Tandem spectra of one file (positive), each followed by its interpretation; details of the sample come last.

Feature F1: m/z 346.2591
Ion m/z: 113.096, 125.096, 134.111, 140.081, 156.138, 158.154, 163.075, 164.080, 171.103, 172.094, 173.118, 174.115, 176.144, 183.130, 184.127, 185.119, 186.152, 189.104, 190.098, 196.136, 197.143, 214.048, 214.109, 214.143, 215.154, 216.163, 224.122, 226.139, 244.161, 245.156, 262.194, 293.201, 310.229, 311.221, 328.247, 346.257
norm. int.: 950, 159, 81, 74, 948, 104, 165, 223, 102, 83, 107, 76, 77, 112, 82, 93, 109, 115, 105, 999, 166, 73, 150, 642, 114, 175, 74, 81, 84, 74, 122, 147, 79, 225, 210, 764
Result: C18H36NO5+; most likely C18H35NO5 as [M+H]+. No structure assigned. This scan alone may not settle the call. Observed at 245 s.
Peaks:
  113.096: C7H13O+
  125.096: C8H13O+
  156.138: C9H18NO+ (loss of C9H18O4)
  158.154: C9H20NO+ (loss of C9H16O4)
  163.075: C10H11O2+ (loss of C8H25NO3)
  171.103: C9H15O3+ (loss of C9H21NO2)
  173.118: C9H17O3+ (loss of C9H19NO2)
  176.144: C12H18N+ (loss of C6H18O5)
  214.143: C11H20NO3+ (loss of C7H16O2)
  311.221: C18H31O4+ (loss of H2O + NH3)
  328.247: C18H34NO4+ (loss of H2O)
  346.257: C18H36NO5+ precursor

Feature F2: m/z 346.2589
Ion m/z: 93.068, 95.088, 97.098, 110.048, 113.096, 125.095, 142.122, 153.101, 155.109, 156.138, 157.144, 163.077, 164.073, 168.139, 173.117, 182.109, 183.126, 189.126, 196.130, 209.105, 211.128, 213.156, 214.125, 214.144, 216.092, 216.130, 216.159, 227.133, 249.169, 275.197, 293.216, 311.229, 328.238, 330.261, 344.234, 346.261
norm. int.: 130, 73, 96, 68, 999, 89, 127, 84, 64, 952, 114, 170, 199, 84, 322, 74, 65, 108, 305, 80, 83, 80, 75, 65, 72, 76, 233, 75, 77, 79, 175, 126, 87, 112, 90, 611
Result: C18H36NO5+; most likely C18H35NO5 as [M+H]+. No structure assigned. This scan alone may not settle the call. Observed at 246 s.
Peaks:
  93.068: C7H9+
  113.096: C7H13O+
  125.095: C8H13O+
  142.122: C8H16NO+
  156.138: C9H18NO+ (loss of C9H18O4)
  163.077: C10H11O2+ (loss of C8H25NO3)
  168.139: C10H18NO+ (loss of C8H18O4)
  173.117: C9H17O3+ (loss of C9H19NO2)
  189.126: C13H17O+ (loss of C5H19NO4)
  214.144: C11H20NO3+ (loss of C7H16O2)
  216.159: C11H22NO3+ (loss of C7H14O2)
  249.169: C12H25O5+ (loss of C6H11N)
  346.261: C18H36NO5+ precursor

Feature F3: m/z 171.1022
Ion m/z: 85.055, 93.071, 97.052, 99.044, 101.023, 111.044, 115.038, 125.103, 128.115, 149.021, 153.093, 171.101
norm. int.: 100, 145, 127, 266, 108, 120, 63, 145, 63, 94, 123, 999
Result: Tentative composition C9H15O3+. Observed at 245 s.
Structure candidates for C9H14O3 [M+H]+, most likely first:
  0.11 5-hydroxy-3,4-dimethyl-5-propylfuran-2-one, CCCC1(O)OC(=O)C(C)=C1C
  0.89 none of these
Peaks:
  93.071: C7H9+ (loss of C2H6O3)
  99.044: C5H7O2+ (loss of C4H8O)
  101.023: C4H5O3+ (loss of C5H10)
  111.044: C6H7O2+ (loss of C3H8O)
  115.038: C5H7O3+ (loss of C4H8)
  171.101: C9H15O3+ precursor

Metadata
Organism or sample type: Homo sapiens
Mass spectrometer: maXis
Study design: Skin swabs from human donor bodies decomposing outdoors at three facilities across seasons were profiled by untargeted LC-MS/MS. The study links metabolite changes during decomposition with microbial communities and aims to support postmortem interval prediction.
Treatment: decomposition of donor body outdoors
Method: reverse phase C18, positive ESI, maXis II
Clinical group: deceased
Material: skin swab
Extract: 80% methanol
Study: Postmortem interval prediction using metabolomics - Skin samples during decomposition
